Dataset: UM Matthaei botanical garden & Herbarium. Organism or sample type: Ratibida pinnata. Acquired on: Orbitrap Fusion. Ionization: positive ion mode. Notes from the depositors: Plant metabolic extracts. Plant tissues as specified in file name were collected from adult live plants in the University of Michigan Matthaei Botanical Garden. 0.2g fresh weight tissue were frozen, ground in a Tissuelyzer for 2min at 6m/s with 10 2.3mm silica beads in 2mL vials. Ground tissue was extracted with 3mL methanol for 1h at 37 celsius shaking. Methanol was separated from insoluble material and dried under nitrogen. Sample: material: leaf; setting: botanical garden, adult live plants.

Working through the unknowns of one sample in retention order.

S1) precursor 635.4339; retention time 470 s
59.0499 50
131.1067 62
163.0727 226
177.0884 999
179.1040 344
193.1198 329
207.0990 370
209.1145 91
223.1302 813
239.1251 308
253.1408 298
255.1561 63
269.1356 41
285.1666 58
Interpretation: Low-mass fragments fit 131.1067 C7H15O2+. Ranked ion formulas (unconfirmed): C31H64NaO11+ (score 0.09, explains 92%).

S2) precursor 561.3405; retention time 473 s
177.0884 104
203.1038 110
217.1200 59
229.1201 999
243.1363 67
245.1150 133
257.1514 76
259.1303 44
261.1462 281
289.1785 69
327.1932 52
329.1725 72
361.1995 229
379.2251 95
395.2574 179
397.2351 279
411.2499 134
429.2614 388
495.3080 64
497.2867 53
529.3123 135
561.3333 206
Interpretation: Ion formula probably C30H50NaO8+. This ion alone may not settle the call.
Peak formulas, by exact mass: m/z 177.0884 C9H14NaO2+; m/z 203.1038 C11H16NaO2+; m/z 217.1200 C12H18NaO2+; m/z 229.1201 C13H18NaO2+; m/z 243.1363 C14H20NaO2+; m/z 245.1150 C13H18NaO3+; m/z 257.1514 C15H22NaO2+; m/z 259.1303 C14H20NaO3+; m/z 261.1462 C14H22NaO3+; m/z 289.1785 C16H26NaO3+; m/z 327.1932 C19H28NaO3+; m/z 329.1725 C18H26NaO4+; m/z 361.1995 C19H30NaO5+; m/z 395.2574 C24H36NaO3+; m/z 397.2351 C23H34NaO4+; m/z 411.2499 C24H36NaO4+; m/z 429.2614 C24H38NaO5+; m/z 529.3123 C29H46NaO7+

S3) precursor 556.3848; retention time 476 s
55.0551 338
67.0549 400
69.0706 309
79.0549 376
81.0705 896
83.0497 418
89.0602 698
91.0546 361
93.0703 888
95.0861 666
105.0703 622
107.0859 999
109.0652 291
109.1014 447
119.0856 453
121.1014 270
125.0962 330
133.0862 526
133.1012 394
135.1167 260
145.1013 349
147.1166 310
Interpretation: Likely formula C30H50O8 ([M+NH4]+, ion C30H54NO8+).
Peak formulas, by exact mass: m/z 55.0551 C4H7+; m/z 67.0549 C5H7+; m/z 69.0706 C5H9+; m/z 79.0549 C6H7+; m/z 81.0705 C6H9+; m/z 83.0497 C5H7O+; m/z 91.0546 C7H7+; m/z 93.0703 C7H9+; m/z 95.0861 C7H11+; m/z 105.0703 C8H9+; m/z 107.0859 C8H11+; m/z 109.0652 C7H9O+; m/z 109.1014 C8H13+; m/z 119.0856 C9H11+; m/z 121.1014 C9H13+; m/z 125.0962 C8H13O+; m/z 133.1012 C10H13+; m/z 135.1167 C10H15+; m/z 145.1013 C11H13+; m/z 147.1166 C11H15+
Chance of each structure for C30H50O8 [M+NH4]+: CCC(O)C(C)C1OC1CC(C)C=CC=C(C)C1OC(=O)CC(O)CCC(C)(O)C(OC(C)=O)CCC1C (0.10); 5-O-mycarosyltylactone, CCC1CC(C)C(=O)C=CC(C)=CC(C)C(CC)OC(=O)CC(O)C(C)C1OC1CC(C)(O)C(O)C(C)O1 (0.04); none of these (0.86)

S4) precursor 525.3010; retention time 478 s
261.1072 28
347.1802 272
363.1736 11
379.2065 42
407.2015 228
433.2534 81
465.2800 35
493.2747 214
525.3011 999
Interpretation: Precursor loses CH4O to 493.2747, C2H4O2 to 465.2800. Ranked ion formulas (unconfirmed): C35H41O4+ (score 0.53, explains 91%). If C35H41O4+: fragment formulas: 493.2747 C34H37O3+, 465.2800 C33H37O2+, 433.2534 C32H33O+, 407.2015 C29H27O2+, 379.2065 C28H27O+, 363.1736 C27H23O+, 347.1802 C27H23+.

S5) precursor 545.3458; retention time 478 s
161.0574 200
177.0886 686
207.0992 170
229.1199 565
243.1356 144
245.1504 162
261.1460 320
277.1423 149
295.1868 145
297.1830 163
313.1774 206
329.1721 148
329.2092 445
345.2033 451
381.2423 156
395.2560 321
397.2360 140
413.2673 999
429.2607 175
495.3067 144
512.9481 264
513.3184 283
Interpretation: Ion formula probably C30H50NaO7+. A better scan would help confirm this.
Peak formulas, by exact mass: m/z 161.0574 C8H10NaO2+; m/z 177.0886 C9H14NaO2+; m/z 207.0992 C10H16NaO3+; m/z 229.1199 C13H18NaO2+; m/z 243.1356 C14H20NaO2+; m/z 261.1460 C14H22NaO3+; m/z 277.1423 C14H22NaO4+; m/z 297.1830 C18H26NaO2+; m/z 313.1774 C18H26NaO3+; m/z 329.1721 C18H26NaO4+; m/z 329.2092 C19H30NaO3+; m/z 345.2033 C19H30NaO4+; m/z 395.2560 C24H36NaO3+; m/z 397.2360 C23H34NaO4+; m/z 413.2673 C24H38NaO4+; m/z 429.2607 C24H38NaO5+; m/z 513.3184 C29H46NaO6+

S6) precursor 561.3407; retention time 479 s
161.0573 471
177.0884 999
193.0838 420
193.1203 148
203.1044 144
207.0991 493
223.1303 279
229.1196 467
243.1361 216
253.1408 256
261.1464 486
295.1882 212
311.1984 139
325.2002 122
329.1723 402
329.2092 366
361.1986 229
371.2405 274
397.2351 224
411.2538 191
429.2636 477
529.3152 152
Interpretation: Likely formula C30H50O8 ([M+Na]+, ion C30H50NaO8+). This ion alone may not settle the call.
Peak formulas, by exact mass: m/z 161.0573 C8H10NaO2+; m/z 177.0884 C9H14NaO2+; m/z 193.0838 C9H14NaO3+; m/z 193.1203 C10H18NaO2+; m/z 203.1044 C11H16NaO2+; m/z 207.0991 C10H16NaO3+; m/z 223.1303 C11H20NaO3+; m/z 229.1196 C13H18NaO2+; m/z 243.1361 C14H20NaO2+; m/z 253.1408 C12H22NaO4+; m/z 261.1464 C14H22NaO3+; m/z 295.1882 C15H28NaO4+; m/z 311.1984 C19H28NaO2+; m/z 325.2002 C18H29O5+; m/z 329.1723 C18H26NaO4+; m/z 329.2092 C19H30NaO3+; m/z 361.1986 C19H30NaO5+; m/z 371.2405 C18H36NaO6+; m/z 397.2351 C23H34NaO4+; m/z 529.3152 C29H46NaO7+

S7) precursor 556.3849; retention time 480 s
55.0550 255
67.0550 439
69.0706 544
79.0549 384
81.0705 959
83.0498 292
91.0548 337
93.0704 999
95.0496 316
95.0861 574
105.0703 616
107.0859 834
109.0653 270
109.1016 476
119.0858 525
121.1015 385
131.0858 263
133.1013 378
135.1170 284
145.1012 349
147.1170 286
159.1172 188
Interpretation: Likely formula C30H50O8 ([M+NH4]+, ion C30H54NO8+).
Peak formulas, by exact mass: m/z 55.0550 C4H7+; m/z 67.0550 C5H7+; m/z 69.0706 C5H9+; m/z 79.0549 C6H7+; m/z 81.0705 C6H9+; m/z 83.0498 C5H7O+; m/z 91.0548 C7H7+; m/z 93.0704 C7H9+; m/z 95.0496 C6H7O+; m/z 95.0861 C7H11+; m/z 105.0703 C8H9+; m/z 107.0859 C8H11+; m/z 109.0653 C7H9O+; m/z 109.1016 C8H13+; m/z 119.0858 C9H11+; m/z 121.1015 C9H13+; m/z 131.0858 C10H11+; m/z 133.1013 C10H13+; m/z 135.1170 C10H15+; m/z 145.1012 C11H13+; m/z 147.1170 C11H15+; m/z 159.1172 C12H15+
Chance of each structure for C30H50O8 [M+NH4]+: CCC(O)C(C)C1OC1CC(C)C=CC=C(C)C1OC(=O)CC(O)CCC(C)(O)C(OC(C)=O)CCC1C (0.10); 5-O-mycarosyltylactone, CCC1CC(C)C(=O)C=CC(C)=CC(C)C(CC)OC(=O)CC(O)C(C)C1OC1CC(C)(O)C(O)C(C)O1 (0.04); none of these (0.86)

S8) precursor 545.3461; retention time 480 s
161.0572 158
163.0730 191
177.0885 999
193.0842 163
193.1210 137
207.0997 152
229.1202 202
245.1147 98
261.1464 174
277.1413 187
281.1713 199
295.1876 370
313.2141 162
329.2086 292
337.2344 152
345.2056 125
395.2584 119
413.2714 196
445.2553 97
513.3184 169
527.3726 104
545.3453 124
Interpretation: No confident match or formula.

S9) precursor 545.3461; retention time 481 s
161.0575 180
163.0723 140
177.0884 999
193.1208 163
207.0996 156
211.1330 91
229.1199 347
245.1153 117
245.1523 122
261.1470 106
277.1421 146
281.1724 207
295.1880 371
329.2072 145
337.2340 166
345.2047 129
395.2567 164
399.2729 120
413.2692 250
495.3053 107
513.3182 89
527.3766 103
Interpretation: No annotation.

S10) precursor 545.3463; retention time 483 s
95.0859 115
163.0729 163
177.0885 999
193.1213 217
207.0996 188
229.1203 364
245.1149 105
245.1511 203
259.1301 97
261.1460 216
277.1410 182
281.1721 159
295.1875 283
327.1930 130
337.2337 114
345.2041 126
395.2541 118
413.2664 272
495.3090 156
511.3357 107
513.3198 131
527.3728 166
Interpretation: Precursor loses CH4O to 513.3198. Low-mass fragments fit 95.0859 C7H11+.

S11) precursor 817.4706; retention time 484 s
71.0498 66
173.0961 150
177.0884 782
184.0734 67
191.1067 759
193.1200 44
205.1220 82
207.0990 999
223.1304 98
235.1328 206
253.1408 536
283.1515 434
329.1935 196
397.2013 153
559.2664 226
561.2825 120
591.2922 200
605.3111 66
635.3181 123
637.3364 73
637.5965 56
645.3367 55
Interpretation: Ion formula C40H74KO14+; adduct and structure open. This ion alone may not settle the call. Much of the strong signal is not assigned to this ion.

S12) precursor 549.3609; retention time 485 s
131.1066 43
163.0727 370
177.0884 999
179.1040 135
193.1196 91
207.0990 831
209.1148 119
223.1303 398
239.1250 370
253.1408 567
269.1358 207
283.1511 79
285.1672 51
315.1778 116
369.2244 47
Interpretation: Ranked ion formulas (unconfirmed): C26H54NaO10+ (score 0.17, explains 90%).

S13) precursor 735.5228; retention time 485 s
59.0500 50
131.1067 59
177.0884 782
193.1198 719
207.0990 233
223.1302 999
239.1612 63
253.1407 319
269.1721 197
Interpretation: Low-mass fragments fit 131.1067 C7H15O2+.

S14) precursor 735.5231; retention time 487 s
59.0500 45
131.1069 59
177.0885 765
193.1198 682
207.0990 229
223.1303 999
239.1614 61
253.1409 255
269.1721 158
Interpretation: Low-mass fragments fit 131.1069 C7H15O2+. Ranked ion formulas (unconfirmed): C37H76NaO12+ (score 0.30, explains 95%).

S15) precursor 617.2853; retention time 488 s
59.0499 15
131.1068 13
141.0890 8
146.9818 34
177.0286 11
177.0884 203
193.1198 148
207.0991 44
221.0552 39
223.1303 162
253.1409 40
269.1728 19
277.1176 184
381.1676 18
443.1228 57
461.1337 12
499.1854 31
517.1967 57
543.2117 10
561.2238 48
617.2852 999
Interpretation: Precursor loses C4H8 to 561.2238. Low-mass fragments fit 131.1068 C7H15O2+. Ranked ion formulas (unconfirmed): C31H47NaO9P+ (score 0.11, explains 97%).
